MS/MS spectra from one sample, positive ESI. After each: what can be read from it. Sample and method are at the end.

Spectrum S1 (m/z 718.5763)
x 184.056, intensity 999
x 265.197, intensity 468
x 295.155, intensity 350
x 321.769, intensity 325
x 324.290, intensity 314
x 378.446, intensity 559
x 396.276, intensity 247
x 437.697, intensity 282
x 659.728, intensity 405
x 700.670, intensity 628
Tentative composition C40H81NO7P+. This scan alone may not settle the call. Observed at 60.3 min.

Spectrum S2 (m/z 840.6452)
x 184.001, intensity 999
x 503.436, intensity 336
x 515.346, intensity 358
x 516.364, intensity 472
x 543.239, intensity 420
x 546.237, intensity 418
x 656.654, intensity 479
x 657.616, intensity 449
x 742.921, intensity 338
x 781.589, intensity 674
Ion formula C46H92NNaO8P+; adduct and structure open. Another ion of the same compound would help confirm this. Observed at 60.8 min.

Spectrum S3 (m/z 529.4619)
x 147.044, intensity 482, ann C9H7O2+
x 165.055, intensity 999, ann C9H9O3+
x 203.106, intensity 262, ann C13H15O2+
x 221.117, intensity 299, ann C13H17O3+
x 235.169, intensity 47, ann C15H23O2+
x 259.169, intensity 336, ann C17H23O2+
Tentatively CCCCCCCCCCCCCCCCCCOC(=O)C=Cc1cc(C(C)(C)C)c(O)c(C(C)(C)C)c1 or a related isomer (C35H60O3, [M+H]+). Estimated probability 0.70. Observed at 61.8 min.
Candidates for C35H60O3 [M+H]+, with the chance of each: CCCCCCCCCCCCCCCCCCOC(=O)C=Cc1cc(C(C)(C)C)c(O)c(C(C)(C)C)c1: 0.70; none of these: 0.30

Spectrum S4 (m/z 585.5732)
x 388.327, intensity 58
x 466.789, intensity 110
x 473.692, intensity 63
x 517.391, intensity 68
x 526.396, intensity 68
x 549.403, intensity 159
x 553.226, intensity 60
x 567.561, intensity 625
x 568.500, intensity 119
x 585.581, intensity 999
Losses from the precursor: H2O to 567.561. Tentative formulas, best first: C39H73N2O+ (22% of fragment height). Observed at 64.3 min.

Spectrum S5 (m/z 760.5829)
x 184.015, intensity 999, ann C7H7NO3P+
x 743.029, intensity 44
Tentative composition C42H83NO8P+. Class: Glycerophospholipids. This scan alone may not settle the call. Estimated probability 0.88. Observed at 65.1 min.

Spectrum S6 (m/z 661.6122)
x 95.086, intensity 626, ann C7H11+
x 97.101, intensity 346, ann C7H13+
x 109.101, intensity 454, ann C8H13+
x 111.117, intensity 187, ann C8H15+
x 121.101, intensity 106, ann C9H13+
x 123.117, intensity 253, ann C9H15+
x 137.133, intensity 110, ann C10H17+
x 239.237, intensity 104, ann C16H31O+
x 349.347, intensity 178, ann C24H45O+
x 661.611, intensity 999, ann C43H81O4+ (precursor)
Tentative composition C43H81O4+. Estimated probability 0.56. Observed at 65.9 min.

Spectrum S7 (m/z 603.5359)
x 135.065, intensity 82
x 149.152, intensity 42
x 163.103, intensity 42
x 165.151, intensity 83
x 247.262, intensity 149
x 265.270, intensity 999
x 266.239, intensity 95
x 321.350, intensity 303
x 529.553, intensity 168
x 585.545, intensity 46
Tentative composition C39H71O4+. Observed at 66.1 min.

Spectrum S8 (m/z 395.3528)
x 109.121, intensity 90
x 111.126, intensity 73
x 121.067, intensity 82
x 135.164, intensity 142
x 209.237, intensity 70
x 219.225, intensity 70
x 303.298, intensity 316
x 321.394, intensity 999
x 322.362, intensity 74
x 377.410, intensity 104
Ion formula C25H47O3+; adduct and structure open. This scan alone may not settle the call. Observed at 66.1 min.

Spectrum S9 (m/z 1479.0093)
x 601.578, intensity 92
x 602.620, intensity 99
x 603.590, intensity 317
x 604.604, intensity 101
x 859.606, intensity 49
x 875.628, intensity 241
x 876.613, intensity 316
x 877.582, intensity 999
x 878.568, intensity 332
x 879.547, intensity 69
Tentative composition C81H148NaO17P2+. The selected precursor is its M+1 isotope peak. Observed at 66.4 min.

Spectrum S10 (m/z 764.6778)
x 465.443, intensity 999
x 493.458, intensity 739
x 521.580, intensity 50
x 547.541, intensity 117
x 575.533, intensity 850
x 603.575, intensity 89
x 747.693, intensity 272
Tentative composition C47H90NO6+. Observed at 66.7 min.

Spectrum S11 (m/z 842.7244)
x 184.040, intensity 999, ann C11H6NO2+
x 465.361, intensity 80
x 493.514, intensity 69
x 718.809, intensity 76
x 783.826, intensity 96
x 810.989, intensity 88
x 815.148, intensity 70
x 824.147, intensity 82
x 825.005, intensity 204
x 825.822, intensity 294
Tentative composition C53H96NO6+. Estimated probability 0.86. Observed at 67.7 min.

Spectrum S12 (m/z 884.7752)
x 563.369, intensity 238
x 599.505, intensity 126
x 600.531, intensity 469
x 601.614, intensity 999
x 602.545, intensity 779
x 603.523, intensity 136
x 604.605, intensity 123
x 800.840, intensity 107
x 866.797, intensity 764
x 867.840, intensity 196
Tentative composition C56H102NO6+. This scan alone may not settle the call. Observed at 69.4 min.

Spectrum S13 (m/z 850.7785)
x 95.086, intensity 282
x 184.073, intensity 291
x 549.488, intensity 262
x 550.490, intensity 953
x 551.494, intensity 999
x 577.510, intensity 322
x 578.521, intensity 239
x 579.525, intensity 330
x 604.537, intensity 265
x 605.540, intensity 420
Small ions: 95.086 C7H11+. Observed at 69.7 min.

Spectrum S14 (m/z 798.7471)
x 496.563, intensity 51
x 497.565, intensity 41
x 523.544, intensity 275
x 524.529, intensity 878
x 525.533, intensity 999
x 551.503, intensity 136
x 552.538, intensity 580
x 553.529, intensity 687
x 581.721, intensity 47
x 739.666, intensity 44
Tentative composition C49H98NO6+. The selected precursor is its M+2 isotope peak. Observed at 69.7 min.

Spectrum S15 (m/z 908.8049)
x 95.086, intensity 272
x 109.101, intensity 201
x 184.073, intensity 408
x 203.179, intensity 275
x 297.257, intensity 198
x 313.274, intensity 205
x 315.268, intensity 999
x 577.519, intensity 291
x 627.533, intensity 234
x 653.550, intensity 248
Small ions: 109.101 C8H13+, 95.086 C7H11+. Observed at 70.5 min.

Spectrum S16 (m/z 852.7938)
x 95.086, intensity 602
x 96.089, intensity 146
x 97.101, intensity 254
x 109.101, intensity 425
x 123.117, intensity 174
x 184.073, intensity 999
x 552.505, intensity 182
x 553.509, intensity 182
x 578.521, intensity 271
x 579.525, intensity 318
Small ions: 123.117 C9H15+, 109.101 C8H13+, 97.101 C7H13+, 95.086 C7H11+. Observed at 70.5 min.

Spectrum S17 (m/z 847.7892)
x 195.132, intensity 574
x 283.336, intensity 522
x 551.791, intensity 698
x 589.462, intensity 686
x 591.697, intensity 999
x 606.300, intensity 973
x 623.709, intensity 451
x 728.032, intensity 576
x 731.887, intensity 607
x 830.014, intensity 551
Tentative composition C53H103N2O5+. Another ion of the same compound would help confirm this. Much of the strong signal is not assigned to this ion. Observed at 70.6 min.

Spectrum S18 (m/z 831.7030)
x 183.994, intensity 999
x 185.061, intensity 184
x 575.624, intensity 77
Tentative composition C48H97NO7P+. The selected precursor is its M+1 isotope peak. Observed at 70.7 min.

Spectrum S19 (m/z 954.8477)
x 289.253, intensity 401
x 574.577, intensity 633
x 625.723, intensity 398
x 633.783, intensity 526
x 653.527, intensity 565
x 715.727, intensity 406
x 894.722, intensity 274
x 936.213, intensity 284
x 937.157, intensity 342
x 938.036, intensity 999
Tentative composition C61H112NO6+. Observed at 71.5 min.

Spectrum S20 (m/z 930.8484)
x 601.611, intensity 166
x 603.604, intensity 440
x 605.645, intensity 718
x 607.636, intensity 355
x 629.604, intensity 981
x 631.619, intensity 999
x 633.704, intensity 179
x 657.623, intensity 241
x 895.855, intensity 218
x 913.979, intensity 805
Tentative composition C59H112NO6+. Observed at 71.8 min.

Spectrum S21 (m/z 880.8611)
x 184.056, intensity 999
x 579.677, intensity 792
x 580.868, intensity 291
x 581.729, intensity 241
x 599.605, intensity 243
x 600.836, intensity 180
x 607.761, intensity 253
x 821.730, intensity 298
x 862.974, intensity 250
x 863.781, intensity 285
Tentative composition C56H112NO5+. The selected precursor is its M+2 isotope peak. Observed at 72.9 min.

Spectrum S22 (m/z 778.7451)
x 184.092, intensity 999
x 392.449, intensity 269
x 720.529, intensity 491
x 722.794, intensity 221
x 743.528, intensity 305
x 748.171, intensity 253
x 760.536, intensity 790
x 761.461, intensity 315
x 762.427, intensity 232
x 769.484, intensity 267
Tentative composition C53H96NO2+. Observed at 75.0 min.

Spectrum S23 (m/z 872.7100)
x 183.965, intensity 999, ann C2H3NO7P+
x 575.692, intensity 64
x 687.665, intensity 70, ann C46H87O3+
x 812.254, intensity 125
x 813.603, intensity 161
x 839.175, intensity 64
x 846.224, intensity 51
x 854.218, intensity 204
x 855.100, intensity 192
x 855.728, intensity 116
Tentatively the lipid PC 42:1 (C50H98NO8P, [M+H]+). This scan alone may not settle the call. Estimated probability 0.69. Observed at 75.6 min.

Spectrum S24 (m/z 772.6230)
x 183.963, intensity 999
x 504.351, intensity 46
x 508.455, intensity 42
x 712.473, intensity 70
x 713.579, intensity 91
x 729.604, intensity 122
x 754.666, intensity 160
Tentative composition C44H87NO7P+. Observed at 78.2 min.

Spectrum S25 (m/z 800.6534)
x 184.100, intensity 999
x 560.681, intensity 61
x 688.690, intensity 53
x 738.651, intensity 54, ann C45H89NO4P+ loss of CH2O3
x 739.647, intensity 60
x 740.705, intensity 202
x 741.606, intensity 115
x 757.547, intensity 121
x 782.514, intensity 122
x 792.039, intensity 64
Tentatively the lipid PC 38:0 (C46H92NO8P, [M+H-H2O]+). Estimated probability 0.56. Observed at 79.4 min.

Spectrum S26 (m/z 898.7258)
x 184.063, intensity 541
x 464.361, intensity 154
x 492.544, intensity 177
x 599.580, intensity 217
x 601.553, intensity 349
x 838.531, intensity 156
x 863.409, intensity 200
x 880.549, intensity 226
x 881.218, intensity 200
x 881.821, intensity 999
Tentative composition C52H101NO8P+. This scan alone may not settle the call. Observed at 79.5 min.

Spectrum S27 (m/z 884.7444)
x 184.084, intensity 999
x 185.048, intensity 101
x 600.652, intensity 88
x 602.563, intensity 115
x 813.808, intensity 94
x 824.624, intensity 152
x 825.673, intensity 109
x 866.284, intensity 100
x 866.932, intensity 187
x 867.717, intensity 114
Losses from the precursor: NH3 to 867.717, C3H9N to 825.673. Observed at 79.9 min.

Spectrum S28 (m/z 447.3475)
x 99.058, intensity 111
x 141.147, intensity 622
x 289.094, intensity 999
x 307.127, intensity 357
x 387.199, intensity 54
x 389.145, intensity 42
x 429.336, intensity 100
Tentative composition C28H47O4+. Much of the strong signal is not assigned to this ion. Observed at 84.9 min.

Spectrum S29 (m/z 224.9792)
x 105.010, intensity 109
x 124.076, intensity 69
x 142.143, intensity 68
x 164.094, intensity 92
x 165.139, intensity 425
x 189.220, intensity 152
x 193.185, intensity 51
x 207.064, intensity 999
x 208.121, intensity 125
No confident match or formula. Observed at 86.1 min.

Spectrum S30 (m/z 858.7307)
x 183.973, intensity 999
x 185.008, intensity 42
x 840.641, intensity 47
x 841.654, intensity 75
Tentative composition C50H101NO7P+. Another ion of the same compound would help confirm this. Much of the strong signal is not assigned to this ion. Observed at 88.5 min.

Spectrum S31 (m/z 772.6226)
x 183.991, intensity 999, ann C7H5O4P+•
x 713.577, intensity 131
x 729.615, intensity 66, ann C43H86O6P+ loss of HNCO
x 754.486, intensity 160
x 755.404, intensity 103
Tentatively the lipid PC 36:0 (C44H88NO8P, [M+H-H2O]+). Estimated probability 0.56. Observed at 90.0 min.

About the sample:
Organism: Homo sapiens
Instrument: LTQ Orbitrap Velos
Run details: treatment: mock infection; material: cultured lung cells, lipid extract; strain: Calu-3; extract: MPLEx chloroform/methanol, organic phase (lipids); method: lipidomics LC-MS/MS, positive mode, C18 column, LTQ Orbitrap Velos; time: 12 h
Title: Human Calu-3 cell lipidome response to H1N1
